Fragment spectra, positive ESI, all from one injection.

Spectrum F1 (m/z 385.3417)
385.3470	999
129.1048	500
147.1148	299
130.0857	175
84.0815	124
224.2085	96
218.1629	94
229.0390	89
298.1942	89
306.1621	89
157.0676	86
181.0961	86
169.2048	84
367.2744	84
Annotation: Fragments with one fitting formula: 84.0815 C5H10N+. RT 7.2 min.

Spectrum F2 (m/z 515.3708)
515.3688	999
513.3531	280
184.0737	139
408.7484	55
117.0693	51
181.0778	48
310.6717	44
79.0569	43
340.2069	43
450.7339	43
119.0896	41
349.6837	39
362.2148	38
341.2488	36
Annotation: Fragments with one fitting formula: 117.0693 C9H9+. RT 7.3 min.

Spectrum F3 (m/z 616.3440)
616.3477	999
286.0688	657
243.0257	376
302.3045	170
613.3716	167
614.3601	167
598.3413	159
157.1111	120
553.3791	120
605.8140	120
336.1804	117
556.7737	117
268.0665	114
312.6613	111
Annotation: The ion is C27H55NO12P+. This scan alone may not settle the call. RT 7.3 min.

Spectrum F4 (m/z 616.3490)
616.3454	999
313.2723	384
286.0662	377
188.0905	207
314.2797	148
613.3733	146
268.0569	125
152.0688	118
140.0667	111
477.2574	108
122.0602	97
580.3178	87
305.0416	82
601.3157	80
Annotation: Fragments with one fitting formula: 122.0602 C7H8NO+. RT 7.3 min.

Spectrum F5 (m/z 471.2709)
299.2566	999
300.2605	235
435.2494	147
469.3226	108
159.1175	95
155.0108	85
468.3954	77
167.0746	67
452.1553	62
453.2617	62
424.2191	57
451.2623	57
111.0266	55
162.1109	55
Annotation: Likely the lipid LPG 15:0 (C21H43O9P, [M+H]+). RT 7.4 min.
Peak formulas, by exact mass: 453.2617 C21H42O8P+; 435.2494 C21H40O7P+; 299.2566 C18H35O3+; 159.1175 C12H15+; 155.0108 C3H8O5P+

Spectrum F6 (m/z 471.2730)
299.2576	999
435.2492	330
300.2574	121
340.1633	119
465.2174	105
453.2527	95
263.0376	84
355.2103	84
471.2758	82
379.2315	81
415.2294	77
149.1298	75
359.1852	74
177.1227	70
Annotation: A weak lead: LPG 15:0, C21H43O9P, [M+H]+. This scan alone may not settle the call. RT 7.4 min.
Peak formulas, by exact mass: 471.2758 C21H44O9P+ precursor; 435.2492 C21H40O7P+; 355.2103 C19H31O6+; 299.2576 C18H35O3+

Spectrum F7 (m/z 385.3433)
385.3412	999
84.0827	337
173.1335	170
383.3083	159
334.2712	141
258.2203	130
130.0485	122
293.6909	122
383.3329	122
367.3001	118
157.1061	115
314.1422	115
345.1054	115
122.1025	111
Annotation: The ion is C22H45N2O3+. This scan alone may not settle the call. Much of the strong signal is not assigned to this ion. RT 7.4 min.

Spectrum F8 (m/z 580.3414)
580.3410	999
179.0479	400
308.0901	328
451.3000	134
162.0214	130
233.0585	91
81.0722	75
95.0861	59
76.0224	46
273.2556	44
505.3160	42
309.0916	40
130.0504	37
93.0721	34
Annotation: Tentatively CC(C)=CCCC(C)=CCCC(C)=CCCC(C)=CCSCC(NC(=O)CCC(N)C(=O)O)C(=O)NCC(=O)O or a related isomer (C30H49N3O6S, [M+H]+). RT 7.5 min.
Ranked candidates for C30H49N3O6S [M+H]+: CC(C)=CCCC(C)=CCCC(C)=CCCC(C)=CCSCC(NC(=O)CCC(N)C(=O)O)C(=O)NCC(=O)O 64%; CC(C)=CCCC(C)=CCCC(C)=CCCC(C)=CCNC(CCC(=O)NC(CS)C(=O)NCC(=O)O)C(=O)O 9%; not listed 27%
Peak formulas, by exact mass: 580.3410 C30H50N3O6S+ precursor; 451.3000 C25H43N2O3S+; 179.0479 C5H11N2O3S+; 162.0214 C5H8NO3S+; 130.0504 C5H8NO3+; 95.0861 C7H11+; 76.0224 C2H6NS+

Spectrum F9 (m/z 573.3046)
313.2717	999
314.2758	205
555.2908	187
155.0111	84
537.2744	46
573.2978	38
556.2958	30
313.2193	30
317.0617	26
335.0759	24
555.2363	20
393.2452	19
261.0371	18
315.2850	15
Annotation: Best ion formula, uncertain: C25H50O12P+. This scan alone may not settle the call. RT 7.5 min.

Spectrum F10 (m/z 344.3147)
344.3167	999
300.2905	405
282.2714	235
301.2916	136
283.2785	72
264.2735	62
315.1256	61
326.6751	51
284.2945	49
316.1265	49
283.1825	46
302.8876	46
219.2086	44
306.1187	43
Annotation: Best ion formula, uncertain: C20H42NO3+. RT 7.5 min.

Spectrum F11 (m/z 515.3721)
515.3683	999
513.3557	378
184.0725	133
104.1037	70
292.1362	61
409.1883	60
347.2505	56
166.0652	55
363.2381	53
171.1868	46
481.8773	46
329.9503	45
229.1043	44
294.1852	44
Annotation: Unassigned. RT 7.5 min.

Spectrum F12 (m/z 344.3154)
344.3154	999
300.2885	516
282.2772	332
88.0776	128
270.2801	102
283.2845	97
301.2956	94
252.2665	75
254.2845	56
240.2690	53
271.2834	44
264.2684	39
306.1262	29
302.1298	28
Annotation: The ion is C20H42NO3+. This scan alone may not settle the call. RT 7.5 min.
Peak formulas, by exact mass: 344.3154 C20H42NO3+ precursor; 300.2885 C18H38NO2+; 270.2801 C17H36NO+; 264.2684 C18H34N+; 254.2845 C17H36N+; 240.2690 C16H34N+

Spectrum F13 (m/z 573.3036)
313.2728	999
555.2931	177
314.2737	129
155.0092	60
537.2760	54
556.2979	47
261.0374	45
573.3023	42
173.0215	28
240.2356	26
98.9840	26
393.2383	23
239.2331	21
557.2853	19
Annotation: Likely the lipid LPI 16:0 (C25H49O12P, [M+H]+). RT 7.5 min.
Peak formulas, by exact mass: 573.3023 C25H50O12P+ precursor; 555.2931 C25H48O11P+; 313.2728 C19H37O3+; 261.0374 C6H14O9P+

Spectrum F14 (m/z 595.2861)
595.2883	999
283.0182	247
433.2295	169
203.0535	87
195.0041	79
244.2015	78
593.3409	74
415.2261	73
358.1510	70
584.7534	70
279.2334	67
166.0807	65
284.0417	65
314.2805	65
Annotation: Losses from the precursor: C6H12O6 to 415.2261. RT 7.5 min.

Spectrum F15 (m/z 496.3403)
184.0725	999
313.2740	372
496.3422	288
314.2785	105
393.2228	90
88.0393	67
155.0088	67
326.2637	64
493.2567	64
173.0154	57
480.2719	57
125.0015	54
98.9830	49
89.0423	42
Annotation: Best ion formula, uncertain: C24H51NO7P+. This scan alone may not settle the call. RT 7.5 min.
Peak formulas, by exact mass: 496.3422 C24H51NO7P+ precursor; 313.2740 C19H37O3+; 184.0725 C5H15NO4P+; 88.0393 C3H6NO2+

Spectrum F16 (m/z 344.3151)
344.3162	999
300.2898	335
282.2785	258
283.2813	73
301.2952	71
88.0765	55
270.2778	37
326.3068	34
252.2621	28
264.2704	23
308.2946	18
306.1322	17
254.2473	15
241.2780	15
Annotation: C20H42NO3+; most likely C20H41NO3 as [M+H]+. No structure assigned. RT 7.5 min.
Ranked candidates for C20H41NO3 [M+H]+: 4-(hydroxymethyl)-2-methyl-6-tetradecyl-1,3-oxazinan-5-ol, CCCCCCCCCCCCCCC1OC(C)NC(CO)C1O 10%; not listed 90%
Peak formulas, by exact mass: 344.3162 C20H42NO3+ precursor; 326.3068 C20H40NO2+; 308.2946 C20H38NO+; 300.2898 C18H38NO2+; 282.2785 C18H36NO+; 270.2778 C17H36NO+; 254.2473 C16H32NO+; 88.0765 C4H10NO+

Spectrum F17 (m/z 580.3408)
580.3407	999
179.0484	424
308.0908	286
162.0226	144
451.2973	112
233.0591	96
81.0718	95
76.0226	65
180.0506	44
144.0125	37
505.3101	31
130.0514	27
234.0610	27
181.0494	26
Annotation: Tentatively CC(C)=CCCC(C)=CCCC(C)=CCCC(C)=CCSCC(NC(=O)CCC(N)C(=O)O)C(=O)NCC(=O)O or a related isomer (C30H49N3O6S, [M+H]+). RT 7.5 min.
Ranked candidates for C30H49N3O6S [M+H]+: CC(C)=CCCC(C)=CCCC(C)=CCCC(C)=CCSCC(NC(=O)CCC(N)C(=O)O)C(=O)NCC(=O)O 64%; CC(C)=CCCC(C)=CCCC(C)=CCCC(C)=CCNC(CCC(=O)NC(CS)C(=O)NCC(=O)O)C(=O)O 9%; not listed 27%
Peak formulas, by exact mass: 580.3407 C30H50N3O6S+ precursor; 505.3101 C28H45N2O4S+; 181.0494 C9H9O4+; 162.0226 C5H8NO3S+

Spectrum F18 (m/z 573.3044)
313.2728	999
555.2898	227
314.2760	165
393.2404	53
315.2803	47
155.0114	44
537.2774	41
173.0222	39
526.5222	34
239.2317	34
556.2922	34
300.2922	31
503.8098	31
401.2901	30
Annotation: A weak lead: LPI 16:0, C25H49O12P, [M+H]+. RT 7.5 min.
Peak formulas, by exact mass: 555.2898 C25H48O11P+; 393.2404 C19H38O6P+; 313.2728 C19H37O3+

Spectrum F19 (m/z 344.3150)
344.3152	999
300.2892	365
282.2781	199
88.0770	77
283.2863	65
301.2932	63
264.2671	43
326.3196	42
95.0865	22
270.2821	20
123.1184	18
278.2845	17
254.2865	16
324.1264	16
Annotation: The ion is C20H42NO3+. This scan alone may not settle the call. RT 7.5 min.
Peak formulas, by exact mass: 344.3152 C20H42NO3+ precursor; 300.2892 C18H38NO2+; 282.2781 C18H36NO+; 278.2845 C19H36N+; 264.2671 C18H34N+; 95.0865 C7H11+

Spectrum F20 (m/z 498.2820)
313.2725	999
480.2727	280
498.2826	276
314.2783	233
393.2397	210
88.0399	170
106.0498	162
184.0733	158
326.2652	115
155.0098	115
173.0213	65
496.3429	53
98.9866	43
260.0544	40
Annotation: A weak lead: LPS 16:0, C22H44NO9P, [M+H]+. RT 7.5 min.
Peak formulas, by exact mass: 498.2826 C22H45NO9P+ precursor; 480.2727 C22H43NO8P+; 393.2397 C19H38O6P+; 313.2725 C19H37O3+; 184.0733 C5H15NO4P+; 173.0213 C3H10O6P+; 155.0098 C3H8O5P+; 106.0498 C3H8NO3+; 88.0399 C3H6NO2+

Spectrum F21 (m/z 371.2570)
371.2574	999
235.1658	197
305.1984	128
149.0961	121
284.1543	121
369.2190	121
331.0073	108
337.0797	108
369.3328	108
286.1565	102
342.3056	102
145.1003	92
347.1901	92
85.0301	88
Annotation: Best ion formula, uncertain: C24H35O3+. RT 7.5 min.

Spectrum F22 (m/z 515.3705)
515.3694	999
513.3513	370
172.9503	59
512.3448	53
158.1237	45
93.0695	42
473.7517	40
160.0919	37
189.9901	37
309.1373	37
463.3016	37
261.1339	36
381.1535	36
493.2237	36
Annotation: Fragments with one fitting formula: 93.0695 C7H9+. RT 7.5 min.

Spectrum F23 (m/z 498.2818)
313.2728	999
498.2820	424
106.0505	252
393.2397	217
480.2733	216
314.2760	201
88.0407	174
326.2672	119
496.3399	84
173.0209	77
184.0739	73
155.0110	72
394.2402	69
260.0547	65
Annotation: A weak lead: LPS 16:0, C22H44NO9P, [M+H]+. RT 7.5 min.
Peak formulas, by exact mass: 498.2820 C22H45NO9P+ precursor; 480.2733 C22H43NO8P+; 393.2397 C19H38O6P+; 326.2672 C19H36NO3+; 313.2728 C19H37O3+; 184.0739 C5H15NO4P+; 173.0209 C3H10O6P+; 155.0110 C3H8O5P+; 106.0505 C3H8NO3+

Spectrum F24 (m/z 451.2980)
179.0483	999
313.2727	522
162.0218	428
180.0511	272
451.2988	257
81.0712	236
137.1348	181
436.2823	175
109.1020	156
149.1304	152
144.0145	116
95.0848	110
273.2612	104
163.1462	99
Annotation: Fragments with one fitting formula: 109.1020 C8H13+, 95.0848 C7H11+. RT 7.5 min.

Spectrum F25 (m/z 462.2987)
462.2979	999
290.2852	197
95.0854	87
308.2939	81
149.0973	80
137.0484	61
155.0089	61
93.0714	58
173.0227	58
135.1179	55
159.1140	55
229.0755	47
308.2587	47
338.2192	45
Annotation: Best ion formula, uncertain: C23H45NO6P+. This scan alone may not settle the call. RT 7.5 min.

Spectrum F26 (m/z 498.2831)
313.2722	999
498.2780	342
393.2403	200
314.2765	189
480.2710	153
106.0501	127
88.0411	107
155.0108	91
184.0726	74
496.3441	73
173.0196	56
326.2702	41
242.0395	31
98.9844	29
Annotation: A weak lead: LPS 16:0, C22H44NO9P, [M+H]+. RT 7.6 min.
Peak formulas, by exact mass: 498.2780 C22H45NO9P+ precursor; 480.2710 C22H43NO8P+; 393.2403 C19H38O6P+; 326.2702 C19H36NO3+; 313.2722 C19H37O3+; 184.0726 C5H15NO4P+; 155.0108 C3H8O5P+; 106.0501 C3H8NO3+

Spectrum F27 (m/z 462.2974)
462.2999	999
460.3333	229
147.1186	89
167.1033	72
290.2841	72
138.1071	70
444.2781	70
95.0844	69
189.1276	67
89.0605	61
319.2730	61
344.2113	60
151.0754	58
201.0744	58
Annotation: Best ion formula, uncertain: C23H45NO6P+. This scan alone may not settle the call. RT 7.6 min.

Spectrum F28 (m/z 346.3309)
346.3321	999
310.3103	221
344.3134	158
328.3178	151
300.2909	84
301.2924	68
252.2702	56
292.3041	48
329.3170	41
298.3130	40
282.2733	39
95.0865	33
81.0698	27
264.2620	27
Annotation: Best ion formula, uncertain: C20H44NO3+. This scan alone may not settle the call. RT 7.6 min.

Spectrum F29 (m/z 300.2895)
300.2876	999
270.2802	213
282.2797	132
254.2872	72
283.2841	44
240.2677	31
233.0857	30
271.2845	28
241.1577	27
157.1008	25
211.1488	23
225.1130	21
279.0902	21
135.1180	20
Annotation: Losses from the precursor: H2O to 282.2797, CH2O to 270.2802. RT 7.6 min.

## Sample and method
Sample origin: Mus musculus
Instrument: maXis
Study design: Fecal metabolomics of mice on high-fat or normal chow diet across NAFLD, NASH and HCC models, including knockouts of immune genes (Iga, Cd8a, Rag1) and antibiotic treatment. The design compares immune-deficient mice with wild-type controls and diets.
Material: feces
Treatment: high-fat diet
Genotype: Iga knockout
Health: T1d, NASH driven HCC, no IgA
Extract: ethanol-water (9:1)
Antibiotics: none
Method: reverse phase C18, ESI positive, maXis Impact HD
Time: 6 months
Strain: C57Bl/6
Data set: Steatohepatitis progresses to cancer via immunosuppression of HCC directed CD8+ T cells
